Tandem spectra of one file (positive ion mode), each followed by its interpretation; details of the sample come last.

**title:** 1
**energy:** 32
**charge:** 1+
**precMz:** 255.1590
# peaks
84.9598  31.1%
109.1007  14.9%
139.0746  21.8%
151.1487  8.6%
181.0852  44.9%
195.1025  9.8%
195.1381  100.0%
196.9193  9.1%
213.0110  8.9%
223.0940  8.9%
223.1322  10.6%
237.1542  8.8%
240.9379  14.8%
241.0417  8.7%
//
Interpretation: Mass differences fit C2H4O2 to 195.1381. By mass alone: 151.1487 C11H19+, 109.1007 C8H13+. No formula scored well. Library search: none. The spectrum may be mixed. Observed at 11.8 min.

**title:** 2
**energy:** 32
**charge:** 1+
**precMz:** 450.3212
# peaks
50.0331  3.5%
107.0736  3.6% "C7H9N+•"
120.0807  5.5% "C8H10N+"
203.8794  2.9%
235.1581  5.1%
290.2089  2.9%
292.8107  3.7%
303.8060  4.9%
304.2263  20.1% "C19H30NO2+"
350.2334  26.7% "C20H32NO4+"
404.3116  3.3%
419.8543  3.9%
432.3031  3.0%
450.3230  100.0% "precursor"
//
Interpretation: Ion formula C26H44NO5+; adduct and structure open. A better scan would help confirm this. Confidence 0.96. Observed at 11.8 min.

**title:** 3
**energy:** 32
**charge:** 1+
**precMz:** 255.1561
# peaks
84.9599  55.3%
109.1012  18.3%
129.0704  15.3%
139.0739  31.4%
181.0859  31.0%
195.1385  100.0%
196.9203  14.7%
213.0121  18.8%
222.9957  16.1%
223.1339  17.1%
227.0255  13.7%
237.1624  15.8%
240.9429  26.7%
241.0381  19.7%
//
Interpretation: No formula scored well. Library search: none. The spectrum may be mixed. Observed at 11.8 min.

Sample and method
Organism: Homo sapiens
MS platform: Thermo Q Exactive HF-X Orbitrap
Study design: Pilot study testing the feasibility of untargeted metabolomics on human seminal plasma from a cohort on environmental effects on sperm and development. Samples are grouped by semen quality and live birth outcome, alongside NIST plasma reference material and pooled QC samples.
Clinical group: normal semen quality
Material: seminal plasma
Birth outcome: Live birth
Sample: seminal quality: NSQ
Title: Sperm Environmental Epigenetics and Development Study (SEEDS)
